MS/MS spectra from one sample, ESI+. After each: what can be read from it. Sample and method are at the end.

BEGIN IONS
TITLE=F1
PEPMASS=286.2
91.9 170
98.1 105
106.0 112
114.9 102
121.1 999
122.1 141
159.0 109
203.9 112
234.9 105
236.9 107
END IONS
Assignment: [M+H]+ of C17H23N3O; best candidate, uncertain: Mepyramine, COc1ccc(CN(CCN(C)C)c2ccccn2)cc1. Likely class: Phenol ethers. Estimated probability 0.56. Observed at 2.8 min.
Chance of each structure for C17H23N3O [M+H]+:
Mepyramine, COc1ccc(CN(CCN(C)C)c2ccccn2)cc1 (0.56)
other (0.44)

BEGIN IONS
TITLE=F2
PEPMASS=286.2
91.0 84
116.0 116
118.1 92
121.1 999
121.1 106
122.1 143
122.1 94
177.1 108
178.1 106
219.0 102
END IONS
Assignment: Likely Mepyramine, COc1ccc(CN(CCN(C)C)c2ccccn2)cc1 (C17H23N3O, [M+H]+). Estimated probability 0.84. Observed at 2.8 min.
Chance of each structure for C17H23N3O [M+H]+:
Mepyramine, COc1ccc(CN(CCN(C)C)c2ccccn2)cc1 (0.84)
other (0.16)

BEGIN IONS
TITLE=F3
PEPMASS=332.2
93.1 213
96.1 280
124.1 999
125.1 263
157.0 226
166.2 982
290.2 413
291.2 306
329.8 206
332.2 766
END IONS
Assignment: Main product ions: 166.2 C11H20N+, 124.1 C8H14N+. Composition C20H30NO3+; not identified further. Observed at 3.0 min.

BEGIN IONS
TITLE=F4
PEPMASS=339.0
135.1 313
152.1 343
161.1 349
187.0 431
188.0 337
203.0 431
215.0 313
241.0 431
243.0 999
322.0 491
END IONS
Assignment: [M+H]+ of C14H11ClN2O4S; best candidate, uncertain: chlorthalidone, NS(=O)(=O)c1cc(C2(O)NC(=O)c3ccccc32)ccc1Cl. Estimated probability 0.57. Observed at 3.1 min.
Chance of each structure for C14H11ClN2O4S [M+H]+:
chlorthalidone, NS(=O)(=O)c1cc(C2(O)NC(=O)c3ccccc32)ccc1Cl (0.57)
other (0.43)

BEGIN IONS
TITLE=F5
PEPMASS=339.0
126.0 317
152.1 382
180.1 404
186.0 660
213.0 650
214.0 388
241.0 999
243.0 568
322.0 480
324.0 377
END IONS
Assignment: Peaks explained: 243.0 C9H8ClN2O4+, 186.0 C7H8NO3S+. Tentative composition C14H12ClN2O4S+. Observed at 3.2 min.

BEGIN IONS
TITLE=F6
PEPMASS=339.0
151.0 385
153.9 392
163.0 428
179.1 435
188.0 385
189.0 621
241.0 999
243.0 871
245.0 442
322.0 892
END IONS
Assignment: [M+H]+ of C14H11ClN2O4S; best candidate, uncertain: chlorthalidone, NS(=O)(=O)c1cc(C2(O)NC(=O)c3ccccc32)ccc1Cl. Estimated probability 0.61. Observed at 3.2 min.
Chance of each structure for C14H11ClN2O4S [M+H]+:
chlorthalidone, NS(=O)(=O)c1cc(C2(O)NC(=O)c3ccccc32)ccc1Cl (0.61)
other (0.39)

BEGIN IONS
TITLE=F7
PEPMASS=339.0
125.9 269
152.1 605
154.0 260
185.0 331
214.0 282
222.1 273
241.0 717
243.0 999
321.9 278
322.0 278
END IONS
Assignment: [M+H]+ of C14H11ClN2O4S; best candidate, uncertain: chlorthalidone, NS(=O)(=O)c1cc(C2(O)NC(=O)c3ccccc32)ccc1Cl. Observed at 3.2 min.

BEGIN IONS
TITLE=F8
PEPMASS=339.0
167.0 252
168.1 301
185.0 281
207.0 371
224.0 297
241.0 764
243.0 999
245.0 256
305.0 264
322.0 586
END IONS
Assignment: [M+H]+ of C14H11ClN2O4S; best candidate, uncertain: chlorthalidone, NS(=O)(=O)c1cc(C2(O)NC(=O)c3ccccc32)ccc1Cl. Estimated probability 0.61. Observed at 3.2 min.
Chance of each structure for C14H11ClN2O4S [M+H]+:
chlorthalidone, NS(=O)(=O)c1cc(C2(O)NC(=O)c3ccccc32)ccc1Cl (0.61)
NS(=O)(=O)c1ccc(C2(O)NC(=O)c3ccccc32)cc1Cl (0.09)
other (0.30)

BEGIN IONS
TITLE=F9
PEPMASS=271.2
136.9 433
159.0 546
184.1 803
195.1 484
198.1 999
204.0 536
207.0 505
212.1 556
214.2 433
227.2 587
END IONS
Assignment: Tentative composition C17H23N2O+. This scan alone may not settle the call. Observed at 3.3 min.

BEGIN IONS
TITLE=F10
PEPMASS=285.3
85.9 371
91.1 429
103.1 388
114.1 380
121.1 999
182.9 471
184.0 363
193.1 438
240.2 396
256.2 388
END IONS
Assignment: Tentative composition C18H37O2+. This scan alone may not settle the call. Observed at 3.4 min.

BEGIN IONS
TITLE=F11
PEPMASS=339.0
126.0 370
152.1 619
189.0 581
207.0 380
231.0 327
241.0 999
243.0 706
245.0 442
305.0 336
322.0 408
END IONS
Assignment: [M+H]+ of C14H11ClN2O4S; best candidate, uncertain: chlorthalidone, NS(=O)(=O)c1cc(C2(O)NC(=O)c3ccccc32)ccc1Cl. Observed at 3.5 min.

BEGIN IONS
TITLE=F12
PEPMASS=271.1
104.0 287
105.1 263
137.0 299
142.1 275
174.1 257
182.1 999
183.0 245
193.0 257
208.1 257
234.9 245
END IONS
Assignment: Tentative composition C15H15N2O3+. This ion alone may not settle the call. Observed at 4.1 min.

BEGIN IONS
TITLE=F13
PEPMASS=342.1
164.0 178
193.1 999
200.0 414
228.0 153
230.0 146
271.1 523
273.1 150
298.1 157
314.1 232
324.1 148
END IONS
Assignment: Tentative composition C18H17ClN3O2+. Estimated probability 0.58. Observed at 4.3 min.

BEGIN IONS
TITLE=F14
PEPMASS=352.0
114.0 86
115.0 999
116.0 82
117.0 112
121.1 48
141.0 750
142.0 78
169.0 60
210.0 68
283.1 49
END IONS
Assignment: Likely Meloxicam, Cc1cnc(NC(=O)C2=C(O)c3ccccc3S(=O)(=O)N2C)s1 (C14H13N3O4S2, [M+H]+). Likely class: Benzothiazines. Estimated probability 0.88. Observed at 5.0 min.
Chance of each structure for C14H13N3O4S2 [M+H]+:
Meloxicam, Cc1cnc(NC(=O)C2=C(O)c3ccccc3S(=O)(=O)N2C)s1 (0.88)
other (0.12)

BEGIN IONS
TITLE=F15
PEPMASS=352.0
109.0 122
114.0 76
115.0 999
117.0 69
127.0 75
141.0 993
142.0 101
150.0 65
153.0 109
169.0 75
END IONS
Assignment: Likely Meloxicam, Cc1cnc(NC(=O)C2=C(O)c3ccccc3S(=O)(=O)N2C)s1 (C14H13N3O4S2, [M+H]+). Likely class: Benzothiazines. Estimated probability 0.86. Observed at 5.1 min.
Chance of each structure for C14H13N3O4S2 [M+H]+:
Meloxicam, Cc1cnc(NC(=O)C2=C(O)c3ccccc3S(=O)(=O)N2C)s1 (0.86)
other (0.14)

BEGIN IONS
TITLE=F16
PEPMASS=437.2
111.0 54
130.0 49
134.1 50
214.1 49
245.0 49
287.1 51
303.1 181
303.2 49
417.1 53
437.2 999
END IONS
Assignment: Tentative composition C24H30NaO6+. This ion alone may not settle the call. Observed at 5.2 min.

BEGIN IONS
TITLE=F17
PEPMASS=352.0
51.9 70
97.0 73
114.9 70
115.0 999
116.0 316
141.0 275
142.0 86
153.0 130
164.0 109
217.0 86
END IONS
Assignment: Likely Meloxicam, Cc1cnc(NC(=O)C2=C(O)c3ccccc3S(=O)(=O)N2C)s1 (C14H13N3O4S2, [M+H]+). Likely class: Benzothiazines. Estimated probability 0.79. Observed at 5.3 min.
Chance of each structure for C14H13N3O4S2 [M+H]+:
Meloxicam, Cc1cnc(NC(=O)C2=C(O)c3ccccc3S(=O)(=O)N2C)s1 (0.79)
Cc1csc(NC(=O)C2=C(O)c3ccccc3S(=O)(=O)N2C)n1 (0.04)
other (0.17)

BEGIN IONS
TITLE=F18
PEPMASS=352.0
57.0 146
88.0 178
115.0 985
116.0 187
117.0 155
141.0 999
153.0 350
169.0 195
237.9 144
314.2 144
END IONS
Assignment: Likely Meloxicam, Cc1cnc(NC(=O)C2=C(O)c3ccccc3S(=O)(=O)N2C)s1 (C14H13N3O4S2, [M+H]+). Estimated probability 0.89. Observed at 5.3 min.
Chance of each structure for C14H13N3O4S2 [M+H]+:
Meloxicam, Cc1cnc(NC(=O)C2=C(O)c3ccccc3S(=O)(=O)N2C)s1 (0.89)
Cc1csc(NC(=O)C2=C(O)c3ccccc3S(=O)(=O)N2C)n1 (0.06)
other (0.05)

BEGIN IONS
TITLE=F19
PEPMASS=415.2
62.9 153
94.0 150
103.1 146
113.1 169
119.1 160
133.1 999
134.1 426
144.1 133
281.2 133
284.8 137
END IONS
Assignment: Tentative composition C22H32NaO6+. This scan alone may not settle the call. Estimated probability 0.71. Observed at 5.5 min.
Chance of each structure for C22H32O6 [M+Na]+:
CC(=O)OCC(=CC(=O)O)CCC1C(C=O)=CC(O)C2C(C)(C)CCCC12C (0.21)
other (0.79)

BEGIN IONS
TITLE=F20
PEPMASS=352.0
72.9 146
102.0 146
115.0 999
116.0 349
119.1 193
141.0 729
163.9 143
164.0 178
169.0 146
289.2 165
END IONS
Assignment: [M+H]+ of C14H13N3O4S2; best candidate, uncertain: Meloxicam, Cc1cnc(NC(=O)C2=C(O)c3ccccc3S(=O)(=O)N2C)s1. Likely class: Benzothiazines. Estimated probability 0.58. Observed at 5.6 min.
Chance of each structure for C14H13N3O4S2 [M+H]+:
Meloxicam, Cc1cnc(NC(=O)C2=C(O)c3ccccc3S(=O)(=O)N2C)s1 (0.82)
other (0.18)

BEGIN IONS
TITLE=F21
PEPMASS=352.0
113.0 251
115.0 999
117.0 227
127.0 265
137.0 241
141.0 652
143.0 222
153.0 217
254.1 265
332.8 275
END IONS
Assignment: Fragment formulas: 153.0 C7H5O2S+, 143.0 C4H3N2O4+, 141.0 C5H5N2OS+, 137.0 C2H5N2O3S+, 115.0 C4H7N2S+, 113.0 C4H5N2S+. [M+H]+ of C14H13N3O4S2; best candidate, uncertain: Meloxicam, Cc1cnc(NC(=O)C2=C(O)c3ccccc3S(=O)(=O)N2C)s1. Estimated probability 0.58. Observed at 5.9 min.
Chance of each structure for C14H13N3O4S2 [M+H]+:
Meloxicam, Cc1cnc(NC(=O)C2=C(O)c3ccccc3S(=O)(=O)N2C)s1 (0.72)
Cc1csc(NC(=O)C2=C(O)c3ccccc3S(=O)(=O)N2C)n1 (0.05)
COC1=C(C(=O)Nc2ncc(C)s2)NS(=O)(=O)c2ccccc21 (in silico) (0.03)
other (0.20)

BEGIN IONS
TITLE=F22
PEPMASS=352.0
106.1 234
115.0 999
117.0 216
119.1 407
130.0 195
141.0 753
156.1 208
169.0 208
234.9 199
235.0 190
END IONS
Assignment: [M+H]+ of C14H13N3O4S2; best candidate, uncertain: Meloxicam, Cc1cnc(NC(=O)C2=C(O)c3ccccc3S(=O)(=O)N2C)s1. Estimated probability 0.61. Observed at 5.9 min.
Chance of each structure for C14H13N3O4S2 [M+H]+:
Meloxicam, Cc1cnc(NC(=O)C2=C(O)c3ccccc3S(=O)(=O)N2C)s1 (0.79)
other (0.21)

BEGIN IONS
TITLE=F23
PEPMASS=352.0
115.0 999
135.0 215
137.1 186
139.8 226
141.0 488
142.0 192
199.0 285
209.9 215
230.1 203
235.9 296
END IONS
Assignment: Likely Meloxicam, Cc1cnc(NC(=O)C2=C(O)c3ccccc3S(=O)(=O)N2C)s1 (C14H13N3O4S2, [M+H]+). Likely class: Benzothiazines. Estimated probability 0.84. Observed at 6.0 min.
Chance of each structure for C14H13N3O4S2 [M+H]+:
Meloxicam, Cc1cnc(NC(=O)C2=C(O)c3ccccc3S(=O)(=O)N2C)s1 (0.84)
other (0.16)

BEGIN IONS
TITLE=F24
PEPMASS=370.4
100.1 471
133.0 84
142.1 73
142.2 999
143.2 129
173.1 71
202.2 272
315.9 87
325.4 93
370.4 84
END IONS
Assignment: Tentative composition C23H48NO2+. This scan alone may not settle the call. Estimated probability 0.77. Observed at 6.0 min.

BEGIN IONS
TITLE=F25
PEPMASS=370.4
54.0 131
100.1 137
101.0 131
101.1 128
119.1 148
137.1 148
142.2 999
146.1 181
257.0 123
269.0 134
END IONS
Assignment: Tentative composition C23H48NO2+. This scan alone may not settle the call. Observed at 6.0 min.

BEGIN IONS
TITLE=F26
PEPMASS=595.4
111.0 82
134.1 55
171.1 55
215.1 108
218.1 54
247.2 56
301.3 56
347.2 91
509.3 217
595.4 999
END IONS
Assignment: Tentative composition C33H55O9+. This scan alone may not settle the call. Observed at 6.2 min.

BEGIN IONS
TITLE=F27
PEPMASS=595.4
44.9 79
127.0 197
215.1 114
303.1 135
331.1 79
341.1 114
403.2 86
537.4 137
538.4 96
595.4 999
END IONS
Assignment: Tentative composition C33H55O9+. This scan alone may not settle the call. Observed at 6.2 min.

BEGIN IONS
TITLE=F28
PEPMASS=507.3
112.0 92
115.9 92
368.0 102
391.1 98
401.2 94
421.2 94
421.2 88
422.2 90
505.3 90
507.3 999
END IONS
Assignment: Tentative composition C29H47O7+. This scan alone may not settle the call. Observed at 6.2 min.

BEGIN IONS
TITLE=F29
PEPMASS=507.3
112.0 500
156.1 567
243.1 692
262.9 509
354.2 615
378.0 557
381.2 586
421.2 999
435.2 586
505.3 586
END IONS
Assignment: Tentative composition C29H47O7+. This scan alone may not settle the call. Observed at 6.2 min.

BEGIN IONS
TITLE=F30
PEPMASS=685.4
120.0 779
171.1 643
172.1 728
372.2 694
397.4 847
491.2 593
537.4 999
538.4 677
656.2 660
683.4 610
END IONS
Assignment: Tentative composition C42H63NaO4P+. This ion alone may not settle the call. Observed at 7.4 min.

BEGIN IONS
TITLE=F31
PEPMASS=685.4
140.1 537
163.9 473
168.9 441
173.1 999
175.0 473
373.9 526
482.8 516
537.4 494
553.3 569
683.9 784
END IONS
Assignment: Tentative composition C42H63NaO4P+. This ion alone may not settle the call. Observed at 7.4 min.

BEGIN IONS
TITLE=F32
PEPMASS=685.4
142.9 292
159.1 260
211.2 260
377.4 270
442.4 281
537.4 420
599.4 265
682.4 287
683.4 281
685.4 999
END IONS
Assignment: Composition C42H63NaO4P+; not identified further. This ion alone may not settle the call. Observed at 7.4 min.

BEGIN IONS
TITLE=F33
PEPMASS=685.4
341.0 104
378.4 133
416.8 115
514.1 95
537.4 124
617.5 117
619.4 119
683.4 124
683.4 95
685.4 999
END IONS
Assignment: Tentative composition C42H63NaO4P+. This ion alone may not settle the call. Observed at 7.6 min.

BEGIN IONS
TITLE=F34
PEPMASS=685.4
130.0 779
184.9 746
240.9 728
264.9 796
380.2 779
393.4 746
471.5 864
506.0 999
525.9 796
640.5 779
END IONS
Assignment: Tentative composition C42H63NaO4P+. This ion alone may not settle the call. Observed at 7.6 min.

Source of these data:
MS platform: maXis
Run type: standard
Extract: methanol
Dose: 10 µM
Title: NIH Pharmacologically Active Library
